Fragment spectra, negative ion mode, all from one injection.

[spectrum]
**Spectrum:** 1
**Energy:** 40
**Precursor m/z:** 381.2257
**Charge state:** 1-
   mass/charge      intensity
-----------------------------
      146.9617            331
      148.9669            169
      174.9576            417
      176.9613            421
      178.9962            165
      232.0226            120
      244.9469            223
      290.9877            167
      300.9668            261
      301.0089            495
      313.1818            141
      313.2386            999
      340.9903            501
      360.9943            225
Best ion formula, uncertain: C19H34NaO6-. This ion alone may not settle the call. Some main peaks are unassigned, so the spectrum may be mixed. The spectrum may be mixed. Elutes at 7.5 min.

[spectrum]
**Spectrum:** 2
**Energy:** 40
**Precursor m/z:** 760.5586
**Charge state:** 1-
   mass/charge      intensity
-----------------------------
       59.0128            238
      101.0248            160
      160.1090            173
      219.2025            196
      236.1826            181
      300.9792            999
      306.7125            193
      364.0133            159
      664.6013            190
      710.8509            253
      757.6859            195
Best ion formula, uncertain: C41H78NO11-. This ion alone may not settle the call. Some main peaks are unassigned, so the spectrum may be mixed. Elutes at 7.6 min.

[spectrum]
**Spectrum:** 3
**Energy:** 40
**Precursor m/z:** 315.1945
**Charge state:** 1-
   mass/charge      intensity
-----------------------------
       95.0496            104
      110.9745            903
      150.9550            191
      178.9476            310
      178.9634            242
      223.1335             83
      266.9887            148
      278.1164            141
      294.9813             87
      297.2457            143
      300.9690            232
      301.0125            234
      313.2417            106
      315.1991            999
Composition C18H28NaO3-; not identified further. This ion alone may not settle the call. The spectrum may be mixed. Elutes at 7.5 min.

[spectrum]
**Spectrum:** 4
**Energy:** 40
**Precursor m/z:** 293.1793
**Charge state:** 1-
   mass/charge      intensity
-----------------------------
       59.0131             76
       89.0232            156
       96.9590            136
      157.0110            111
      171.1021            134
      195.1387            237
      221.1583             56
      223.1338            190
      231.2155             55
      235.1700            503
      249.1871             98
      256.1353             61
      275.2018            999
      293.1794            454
Best ion formula, uncertain: C14H29O4S-. The call may need more than this one scan. The spectrum may be mixed. Elutes at 7.6 min.

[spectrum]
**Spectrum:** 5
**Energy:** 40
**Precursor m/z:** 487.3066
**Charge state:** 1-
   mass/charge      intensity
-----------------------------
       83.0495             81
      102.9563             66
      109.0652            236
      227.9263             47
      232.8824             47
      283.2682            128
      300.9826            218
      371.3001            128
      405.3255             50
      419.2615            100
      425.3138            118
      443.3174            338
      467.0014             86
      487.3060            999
Unknown. Elutes at 7.5 min.

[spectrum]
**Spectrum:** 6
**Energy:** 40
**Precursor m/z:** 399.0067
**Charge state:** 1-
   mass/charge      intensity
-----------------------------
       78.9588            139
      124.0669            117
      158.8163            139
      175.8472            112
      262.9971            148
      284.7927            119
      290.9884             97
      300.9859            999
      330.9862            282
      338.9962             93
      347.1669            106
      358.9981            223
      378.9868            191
Ranked ion formulas (unconfirmed): C15H12ClN2O7S-, score 0.11. The spectrum may be mixed. Elutes at 7.5 min.

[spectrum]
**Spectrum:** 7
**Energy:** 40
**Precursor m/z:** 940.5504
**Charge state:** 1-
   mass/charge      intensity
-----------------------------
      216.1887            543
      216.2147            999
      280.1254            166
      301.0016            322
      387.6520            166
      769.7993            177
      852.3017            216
Best ion formula, uncertain: C47H82F3NO12P-. This ion alone may not settle the call. Elutes at 7.6 min.

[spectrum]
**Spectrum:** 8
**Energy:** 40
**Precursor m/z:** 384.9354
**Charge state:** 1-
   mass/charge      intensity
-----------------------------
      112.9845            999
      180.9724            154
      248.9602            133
Likely salt cluster ion: C6O6F9Na2-. Estimated probability 0.96. Elutes at 7.5 min.

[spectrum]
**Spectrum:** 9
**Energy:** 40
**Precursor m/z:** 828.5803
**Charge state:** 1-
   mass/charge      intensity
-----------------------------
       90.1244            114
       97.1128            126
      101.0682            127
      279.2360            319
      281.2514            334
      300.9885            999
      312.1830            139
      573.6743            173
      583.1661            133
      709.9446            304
Best ion formula, uncertain: C45H83NO10P-. A better scan would help confirm this. Elutes at 7.5 min.

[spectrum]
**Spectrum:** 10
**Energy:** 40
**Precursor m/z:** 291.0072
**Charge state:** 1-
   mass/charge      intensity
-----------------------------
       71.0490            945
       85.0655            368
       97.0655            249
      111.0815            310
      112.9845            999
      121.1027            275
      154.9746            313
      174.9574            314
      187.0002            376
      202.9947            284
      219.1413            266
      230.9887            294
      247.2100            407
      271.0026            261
No confident match or formula. The spectrum may be mixed. Elutes at 7.5 min.

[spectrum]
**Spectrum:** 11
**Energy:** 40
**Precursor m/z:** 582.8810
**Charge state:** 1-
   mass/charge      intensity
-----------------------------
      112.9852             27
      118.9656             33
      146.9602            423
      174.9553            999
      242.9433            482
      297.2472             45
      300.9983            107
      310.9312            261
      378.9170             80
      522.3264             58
Likely inorganic or metal-containing ion. Estimated probability 0.80. Elutes at 7.6 min.

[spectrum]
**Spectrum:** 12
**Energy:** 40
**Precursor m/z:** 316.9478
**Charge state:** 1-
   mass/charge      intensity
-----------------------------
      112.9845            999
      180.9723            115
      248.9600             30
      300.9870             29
Likely salt cluster ion: C5HO6F6Na2-. Estimated probability 0.95. Elutes at 7.5 min.

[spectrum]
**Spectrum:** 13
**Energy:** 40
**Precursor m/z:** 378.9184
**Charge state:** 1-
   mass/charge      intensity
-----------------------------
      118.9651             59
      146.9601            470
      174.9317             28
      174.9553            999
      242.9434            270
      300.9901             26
Likely inorganic or metal-containing ion. Estimated probability 0.80. Elutes at 7.6 min.

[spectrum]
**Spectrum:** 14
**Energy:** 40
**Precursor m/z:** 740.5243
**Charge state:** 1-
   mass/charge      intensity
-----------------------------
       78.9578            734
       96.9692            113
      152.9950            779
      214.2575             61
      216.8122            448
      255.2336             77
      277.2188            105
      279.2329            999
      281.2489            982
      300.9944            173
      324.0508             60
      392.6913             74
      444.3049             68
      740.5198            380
Best ion formula, uncertain: C41H75NO8P-. Elutes at 7.6 min.

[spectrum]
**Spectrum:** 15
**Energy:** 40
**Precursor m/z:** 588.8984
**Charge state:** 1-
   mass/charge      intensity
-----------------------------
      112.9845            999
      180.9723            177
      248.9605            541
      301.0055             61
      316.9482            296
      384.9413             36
Likely inorganic or metal-containing ion. Estimated probability 0.80. Elutes at 7.5 min.

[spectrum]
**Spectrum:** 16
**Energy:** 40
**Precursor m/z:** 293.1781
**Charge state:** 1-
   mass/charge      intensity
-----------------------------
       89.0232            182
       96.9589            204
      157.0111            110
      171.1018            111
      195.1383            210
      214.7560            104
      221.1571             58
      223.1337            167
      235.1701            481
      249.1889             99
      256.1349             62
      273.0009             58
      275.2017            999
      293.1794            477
Unknown. The spectrum may be mixed. Elutes at 7.6 min.

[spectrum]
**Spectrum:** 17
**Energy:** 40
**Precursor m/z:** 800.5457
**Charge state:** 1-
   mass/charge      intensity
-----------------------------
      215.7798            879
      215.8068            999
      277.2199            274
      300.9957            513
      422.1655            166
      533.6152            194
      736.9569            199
Best ion formula, uncertain: C43H79NO10P-. Some main peaks are unassigned, so the spectrum may be mixed. Elutes at 7.6 min.

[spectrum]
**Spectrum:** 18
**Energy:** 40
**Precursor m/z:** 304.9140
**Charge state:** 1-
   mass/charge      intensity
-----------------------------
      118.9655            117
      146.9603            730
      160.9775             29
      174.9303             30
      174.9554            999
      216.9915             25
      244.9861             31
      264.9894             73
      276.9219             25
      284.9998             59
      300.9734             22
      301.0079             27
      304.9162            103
Likely inorganic or metal-containing ion. Estimated probability 0.80. Elutes at 7.5 min.

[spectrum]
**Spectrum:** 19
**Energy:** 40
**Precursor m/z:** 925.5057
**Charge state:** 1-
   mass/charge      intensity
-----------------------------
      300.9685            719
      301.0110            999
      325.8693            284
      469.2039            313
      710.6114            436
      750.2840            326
Best ion formula, uncertain: C46H79NaO15P-. This ion alone may not settle the call. Elutes at 7.5 min.

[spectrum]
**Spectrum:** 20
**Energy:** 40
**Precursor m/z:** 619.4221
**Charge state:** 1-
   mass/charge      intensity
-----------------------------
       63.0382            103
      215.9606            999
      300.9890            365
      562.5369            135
Best ion formula, uncertain: C36H59O8-. A better scan would help confirm this. Some main peaks are unassigned, so the spectrum may be mixed. Elutes at 7.6 min.

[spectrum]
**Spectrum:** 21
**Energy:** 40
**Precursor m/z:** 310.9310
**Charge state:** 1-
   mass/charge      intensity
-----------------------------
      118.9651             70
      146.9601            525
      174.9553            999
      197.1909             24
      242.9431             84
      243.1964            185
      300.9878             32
Likely inorganic or metal-containing ion. Estimated probability 0.80. Elutes at 7.5 min.

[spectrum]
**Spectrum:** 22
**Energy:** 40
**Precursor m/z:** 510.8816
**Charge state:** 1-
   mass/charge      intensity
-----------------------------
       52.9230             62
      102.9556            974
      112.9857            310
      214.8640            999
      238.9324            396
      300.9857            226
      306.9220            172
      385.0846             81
Likely inorganic or metal-containing ion. Estimated probability 0.65. Elutes at 7.5 min.

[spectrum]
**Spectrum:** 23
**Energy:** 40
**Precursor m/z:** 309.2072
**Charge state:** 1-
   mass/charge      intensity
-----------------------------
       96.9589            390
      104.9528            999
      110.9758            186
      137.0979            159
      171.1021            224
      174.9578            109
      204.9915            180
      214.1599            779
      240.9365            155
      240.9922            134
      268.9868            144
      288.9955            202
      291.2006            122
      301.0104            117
Unknown. The spectrum may be mixed. Elutes at 7.5 min.

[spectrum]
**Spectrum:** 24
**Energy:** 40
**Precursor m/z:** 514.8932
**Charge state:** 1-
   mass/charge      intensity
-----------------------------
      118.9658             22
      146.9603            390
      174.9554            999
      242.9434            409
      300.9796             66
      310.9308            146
Likely inorganic or metal-containing ion. A better scan would help confirm this. Estimated probability 0.78. Elutes at 7.6 min.

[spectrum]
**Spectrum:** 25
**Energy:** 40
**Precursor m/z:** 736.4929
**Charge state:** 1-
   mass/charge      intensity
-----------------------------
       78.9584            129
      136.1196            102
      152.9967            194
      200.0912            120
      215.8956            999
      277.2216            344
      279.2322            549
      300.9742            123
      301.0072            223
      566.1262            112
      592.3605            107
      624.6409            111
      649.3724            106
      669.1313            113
Best ion formula, uncertain: C41H71NO8P-. Some main peaks are unassigned, so the spectrum may be mixed. Elutes at 7.5 min.

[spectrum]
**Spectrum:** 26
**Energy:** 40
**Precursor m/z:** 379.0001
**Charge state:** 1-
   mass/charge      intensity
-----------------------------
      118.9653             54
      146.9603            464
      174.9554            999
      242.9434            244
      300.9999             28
Likely inorganic or metal-containing ion. Estimated probability 0.80. The spectrum may be mixed. Elutes at 7.6 min.

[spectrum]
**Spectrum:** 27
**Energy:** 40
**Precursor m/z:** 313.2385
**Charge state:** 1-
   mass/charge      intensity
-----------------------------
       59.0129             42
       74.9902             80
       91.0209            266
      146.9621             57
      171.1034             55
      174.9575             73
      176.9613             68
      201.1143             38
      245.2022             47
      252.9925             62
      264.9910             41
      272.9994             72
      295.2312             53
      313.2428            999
Not annotated. The spectrum may be mixed. Elutes at 7.5 min.

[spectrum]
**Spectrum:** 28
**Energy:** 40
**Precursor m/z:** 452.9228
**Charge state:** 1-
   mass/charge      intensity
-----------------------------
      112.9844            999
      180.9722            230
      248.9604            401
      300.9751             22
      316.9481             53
Likely inorganic or metal-containing ion. Estimated probability 0.80. Elutes at 7.6 min.

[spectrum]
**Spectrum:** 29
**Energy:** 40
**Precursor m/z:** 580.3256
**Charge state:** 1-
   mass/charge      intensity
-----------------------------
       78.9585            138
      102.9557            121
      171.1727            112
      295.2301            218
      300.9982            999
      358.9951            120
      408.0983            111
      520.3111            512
Best ion formula, uncertain: C27H51NO10P-. The spectrum may be mixed. Elutes at 7.6 min.

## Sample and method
Organism: Triticum aestivum
Mass spectrometer: Thermo Q Exactive HF-X Orbitrap
Strain: Zhengmai 7698
Method: negative polarity, C18
Extract: 80% methanol
Material: grain
Sample: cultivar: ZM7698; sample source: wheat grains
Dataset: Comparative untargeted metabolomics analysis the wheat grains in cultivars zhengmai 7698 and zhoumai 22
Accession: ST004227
